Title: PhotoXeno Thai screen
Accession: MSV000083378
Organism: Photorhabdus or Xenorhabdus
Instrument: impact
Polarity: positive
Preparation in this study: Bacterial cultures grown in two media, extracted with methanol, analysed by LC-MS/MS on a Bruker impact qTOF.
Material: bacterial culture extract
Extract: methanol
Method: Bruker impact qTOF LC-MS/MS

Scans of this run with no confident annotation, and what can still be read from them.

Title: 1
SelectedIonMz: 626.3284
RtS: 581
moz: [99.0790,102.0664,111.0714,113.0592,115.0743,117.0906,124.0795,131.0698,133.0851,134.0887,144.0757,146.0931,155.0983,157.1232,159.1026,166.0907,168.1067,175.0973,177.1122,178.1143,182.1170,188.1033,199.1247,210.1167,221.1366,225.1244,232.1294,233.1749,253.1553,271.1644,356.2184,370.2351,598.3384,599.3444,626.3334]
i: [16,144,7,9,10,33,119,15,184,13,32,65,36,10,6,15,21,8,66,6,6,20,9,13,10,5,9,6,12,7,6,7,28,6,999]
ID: Neutral losses: CO to 598.3384. Small ions: 157.1232 C9H17O2+. No formula scored well. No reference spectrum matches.

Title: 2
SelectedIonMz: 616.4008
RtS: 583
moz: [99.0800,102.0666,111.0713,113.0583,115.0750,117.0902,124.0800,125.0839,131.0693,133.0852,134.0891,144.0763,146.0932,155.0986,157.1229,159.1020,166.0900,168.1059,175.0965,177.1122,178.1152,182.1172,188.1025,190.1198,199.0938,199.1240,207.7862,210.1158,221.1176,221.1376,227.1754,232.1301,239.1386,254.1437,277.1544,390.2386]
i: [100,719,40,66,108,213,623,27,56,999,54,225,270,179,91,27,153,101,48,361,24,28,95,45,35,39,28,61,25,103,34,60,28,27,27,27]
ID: Ion formula probably C33H54N5O6+. This scan alone may not settle the call. Confidence 0.74.
Assigned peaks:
- 188.1025: C7H14N3O3+
- 157.1229: C9H17O2+
- 144.0763: C5H10N3O2+
- 131.0693: C6H11O3+
- 117.0902: C6H13O2+
- 115.0750: C6H11O2+
- 113.0583: C6H9O2+
- 102.0666: C3H8N3O+
- 99.0800: C6H11O+
Chance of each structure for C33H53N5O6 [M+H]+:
- CC(C)CC1NC(=O)C(Cc2ccc(O)cc2)NC(=O)C(CC(C)C)NC(=O)C(CC(C)C)NC(=O)C(CC(C)C)NC1=O: 12%
- something else: 88%

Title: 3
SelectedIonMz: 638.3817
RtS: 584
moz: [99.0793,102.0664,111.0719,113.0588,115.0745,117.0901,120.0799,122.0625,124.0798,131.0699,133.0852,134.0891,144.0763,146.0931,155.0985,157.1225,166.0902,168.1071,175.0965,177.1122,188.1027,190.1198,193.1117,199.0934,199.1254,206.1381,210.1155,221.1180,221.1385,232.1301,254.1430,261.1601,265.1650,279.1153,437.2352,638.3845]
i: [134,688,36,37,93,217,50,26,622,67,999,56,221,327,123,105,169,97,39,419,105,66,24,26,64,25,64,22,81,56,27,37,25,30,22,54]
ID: Ion formula probably C33H53N5NaO6+. Another ion of the same compound would help confirm this. Confidence 0.60.
Assigned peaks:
- 638.3845: C33H53N5NaO6+ precursor
- 157.1225: C9H17O2+
- 131.0699: C6H11O3+
- 120.0799: C8H10N+
- 117.0901: C6H13O2+
- 115.0745: C6H11O2+
- 102.0664: C3H8N3O+
- 99.0793: C6H11O+

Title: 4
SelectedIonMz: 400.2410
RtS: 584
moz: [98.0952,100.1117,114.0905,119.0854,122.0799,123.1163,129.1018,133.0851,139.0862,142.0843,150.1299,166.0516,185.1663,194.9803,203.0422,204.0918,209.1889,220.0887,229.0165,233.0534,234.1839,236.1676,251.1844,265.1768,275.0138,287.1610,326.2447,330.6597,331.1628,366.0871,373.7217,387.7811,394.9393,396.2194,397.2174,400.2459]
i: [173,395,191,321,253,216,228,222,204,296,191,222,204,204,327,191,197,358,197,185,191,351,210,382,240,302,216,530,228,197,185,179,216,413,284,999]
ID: Ion formula probably C22H35NNaO4+. Another ion of the same compound would help confirm this.

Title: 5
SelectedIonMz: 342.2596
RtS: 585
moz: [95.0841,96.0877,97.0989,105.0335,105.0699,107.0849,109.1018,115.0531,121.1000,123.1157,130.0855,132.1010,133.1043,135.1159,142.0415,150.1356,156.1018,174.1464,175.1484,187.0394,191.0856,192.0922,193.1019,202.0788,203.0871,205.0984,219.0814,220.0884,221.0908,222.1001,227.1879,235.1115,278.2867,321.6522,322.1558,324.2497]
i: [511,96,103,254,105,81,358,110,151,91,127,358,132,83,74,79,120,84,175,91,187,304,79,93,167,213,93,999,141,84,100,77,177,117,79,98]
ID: Ion formula probably C19H36NO4+. This scan alone may not settle the call.

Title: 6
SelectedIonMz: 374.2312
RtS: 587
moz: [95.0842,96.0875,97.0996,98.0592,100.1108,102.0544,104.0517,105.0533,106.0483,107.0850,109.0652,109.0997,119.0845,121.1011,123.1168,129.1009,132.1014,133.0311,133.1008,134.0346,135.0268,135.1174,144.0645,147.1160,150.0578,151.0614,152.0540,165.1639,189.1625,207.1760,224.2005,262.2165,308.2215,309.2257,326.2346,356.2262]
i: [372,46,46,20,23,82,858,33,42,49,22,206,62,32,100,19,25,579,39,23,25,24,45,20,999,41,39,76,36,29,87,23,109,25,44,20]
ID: Ion formula probably C19H36NO4S+. Confidence 0.67.
Assigned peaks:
- 224.2005: C14H26NO+
- 165.1639: C12H21+
- 150.0578: C5H12NO2S+
- 144.0645: C6H10NO3+
- 133.0311: C5H9O2S+
- 123.1168: C9H15+
- 119.0845: C9H11+
- 109.0997: C8H13+
- 107.0850: C8H11+
- 106.0483: C3H8NO3+
- 104.0517: C4H10NS+
- 102.0544: C4H8NO2+
- 97.0996: C7H13+
- 95.0842: C7H11+

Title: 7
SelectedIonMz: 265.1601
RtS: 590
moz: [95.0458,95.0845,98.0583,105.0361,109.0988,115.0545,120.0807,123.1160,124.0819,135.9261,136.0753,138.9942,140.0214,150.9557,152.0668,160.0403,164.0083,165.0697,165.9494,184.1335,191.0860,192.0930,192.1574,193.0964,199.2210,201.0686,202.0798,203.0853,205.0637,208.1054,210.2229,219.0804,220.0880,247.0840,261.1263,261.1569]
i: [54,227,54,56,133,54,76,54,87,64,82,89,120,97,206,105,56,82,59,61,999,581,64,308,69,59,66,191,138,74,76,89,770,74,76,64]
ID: Candidate ion formulas, none certain: C19H21O+, score 0.36. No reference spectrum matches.

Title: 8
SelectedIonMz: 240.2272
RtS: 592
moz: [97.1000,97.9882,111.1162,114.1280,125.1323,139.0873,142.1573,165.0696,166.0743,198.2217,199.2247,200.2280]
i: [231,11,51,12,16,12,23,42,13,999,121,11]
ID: Ion C15H30NO+, likely [M+H]+ of C15H29NO; structure open. Confidence 0.74.
Assigned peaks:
- 198.2217: C13H28N+ (C2H2O lost)
- 111.1162: C8H15+
- 97.1000: C7H13+

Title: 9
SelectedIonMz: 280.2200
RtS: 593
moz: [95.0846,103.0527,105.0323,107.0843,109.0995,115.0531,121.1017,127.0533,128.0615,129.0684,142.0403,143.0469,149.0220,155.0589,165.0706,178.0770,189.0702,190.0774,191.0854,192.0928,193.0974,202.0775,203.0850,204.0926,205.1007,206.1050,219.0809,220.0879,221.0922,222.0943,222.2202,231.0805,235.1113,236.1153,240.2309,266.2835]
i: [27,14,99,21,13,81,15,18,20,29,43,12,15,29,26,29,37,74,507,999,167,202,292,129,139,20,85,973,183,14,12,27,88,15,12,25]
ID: Ion formula probably C15H31NNaO2+. Another ion of the same compound would help confirm this. Some main peaks are unassigned, so the spectrum may be mixed.

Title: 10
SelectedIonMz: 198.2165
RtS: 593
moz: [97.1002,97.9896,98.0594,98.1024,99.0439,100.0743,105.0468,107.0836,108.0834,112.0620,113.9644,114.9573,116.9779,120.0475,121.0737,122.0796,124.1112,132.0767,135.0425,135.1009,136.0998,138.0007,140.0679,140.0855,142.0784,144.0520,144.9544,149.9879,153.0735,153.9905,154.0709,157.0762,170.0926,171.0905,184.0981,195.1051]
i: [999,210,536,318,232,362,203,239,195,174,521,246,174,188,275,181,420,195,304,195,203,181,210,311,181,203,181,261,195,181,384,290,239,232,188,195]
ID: No formula scored well. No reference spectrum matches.

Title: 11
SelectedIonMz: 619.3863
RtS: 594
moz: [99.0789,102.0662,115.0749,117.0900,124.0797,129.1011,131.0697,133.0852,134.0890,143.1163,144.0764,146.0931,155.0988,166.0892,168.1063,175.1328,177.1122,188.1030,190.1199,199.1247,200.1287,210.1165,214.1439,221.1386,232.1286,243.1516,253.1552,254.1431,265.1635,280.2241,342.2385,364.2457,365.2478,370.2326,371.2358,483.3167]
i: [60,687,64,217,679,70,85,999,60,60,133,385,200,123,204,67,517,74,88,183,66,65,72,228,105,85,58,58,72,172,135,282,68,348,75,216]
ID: Ion formula probably C28H59O14+. Confidence 0.56.
Assigned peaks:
- 483.3167: C23H47O10+
- 265.1635: C12H25O6+
- 253.1552: C18H21O+
- 221.1386: C10H21O5+
- 177.1122: C8H17O4+
- 175.1328: C9H19O3+
- 133.0852: C6H13O3+
- 131.0697: C6H11O3+
- 117.0900: C6H13O2+
- 115.0749: C6H11O2+
- 99.0789: C6H11O+

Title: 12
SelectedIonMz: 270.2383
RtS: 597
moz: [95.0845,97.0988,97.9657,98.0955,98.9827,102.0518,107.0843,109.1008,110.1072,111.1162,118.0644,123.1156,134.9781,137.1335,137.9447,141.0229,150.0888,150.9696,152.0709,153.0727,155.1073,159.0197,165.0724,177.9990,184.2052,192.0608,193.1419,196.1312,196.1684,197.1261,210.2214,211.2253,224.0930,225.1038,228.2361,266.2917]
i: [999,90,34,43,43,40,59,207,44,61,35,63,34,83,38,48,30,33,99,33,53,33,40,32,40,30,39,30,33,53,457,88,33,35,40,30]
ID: Ion formula probably C16H32NO2+. This scan alone may not settle the call. Confidence 0.72.
Assigned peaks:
- 210.2214: C14H28N+ (C2H4O2 lost)
- 184.2052: C12H26N+ (C4H6O2 lost)
- 155.1073: C9H15O2+
- 137.1335: C10H17+
- 123.1156: C9H15+
- 111.1162: C8H15+
- 109.1008: C8H13+
- 107.0843: C8H11+
- 98.0955: C6H12N+
- 97.0988: C7H13+
- 95.0845: C7H11+

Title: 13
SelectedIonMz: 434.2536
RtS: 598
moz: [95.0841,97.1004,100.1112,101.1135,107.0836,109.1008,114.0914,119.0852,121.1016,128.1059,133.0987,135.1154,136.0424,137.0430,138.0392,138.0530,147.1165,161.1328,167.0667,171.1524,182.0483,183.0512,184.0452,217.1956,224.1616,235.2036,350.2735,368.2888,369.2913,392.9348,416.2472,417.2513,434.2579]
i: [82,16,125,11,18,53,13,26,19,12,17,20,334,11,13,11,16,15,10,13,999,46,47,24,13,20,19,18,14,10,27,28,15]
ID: Small ions: 100.1112 C6H14N+. Candidate ion formulas, none certain: C21H40NO6S+, score 0.42. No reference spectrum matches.

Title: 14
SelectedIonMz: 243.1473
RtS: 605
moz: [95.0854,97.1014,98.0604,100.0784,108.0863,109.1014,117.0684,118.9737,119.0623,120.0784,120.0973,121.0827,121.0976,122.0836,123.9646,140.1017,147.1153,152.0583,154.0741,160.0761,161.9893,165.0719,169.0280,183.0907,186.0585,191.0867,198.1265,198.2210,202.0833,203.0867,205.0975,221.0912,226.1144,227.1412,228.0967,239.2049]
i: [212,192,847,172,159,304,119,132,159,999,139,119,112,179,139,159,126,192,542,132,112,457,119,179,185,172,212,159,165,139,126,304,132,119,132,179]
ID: Neutral losses: CH3NO to 198.1265. Small ions: 109.1014 C8H13+, 97.1014 C7H13+. No formula scored well. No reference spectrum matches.

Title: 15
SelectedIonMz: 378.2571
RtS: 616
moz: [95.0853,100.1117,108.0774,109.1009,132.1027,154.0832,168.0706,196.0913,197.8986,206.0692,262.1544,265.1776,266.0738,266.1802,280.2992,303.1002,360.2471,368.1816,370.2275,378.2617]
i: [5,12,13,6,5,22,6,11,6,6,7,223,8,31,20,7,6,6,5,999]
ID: Ion formula probably C20H37NNaO4+. Another ion of the same compound would help confirm this. Confidence 0.68.
Assigned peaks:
- 378.2617: C20H37NNaO4+ precursor
- 196.0913: C8H15NNaO3+
- 154.0832: C6H13NNaO2+
- 108.0774: C5H11NNa+
- 100.1117: C6H14N+

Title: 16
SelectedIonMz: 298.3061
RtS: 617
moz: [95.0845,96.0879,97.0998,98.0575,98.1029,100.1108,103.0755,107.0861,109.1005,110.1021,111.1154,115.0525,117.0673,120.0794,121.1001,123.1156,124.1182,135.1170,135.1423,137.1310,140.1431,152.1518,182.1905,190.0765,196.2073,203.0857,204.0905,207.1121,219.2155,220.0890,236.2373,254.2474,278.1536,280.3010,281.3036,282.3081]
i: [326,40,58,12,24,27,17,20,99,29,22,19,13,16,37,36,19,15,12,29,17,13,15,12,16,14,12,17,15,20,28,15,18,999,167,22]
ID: Ion formula probably C19H40NO+. This scan alone may not settle the call. Confidence 0.77.
Assigned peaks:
- 280.3010: C19H38N+ (H2O lost)
- 109.1005: C8H13+
- 97.0998: C7H13+
- 95.0845: C7H11+
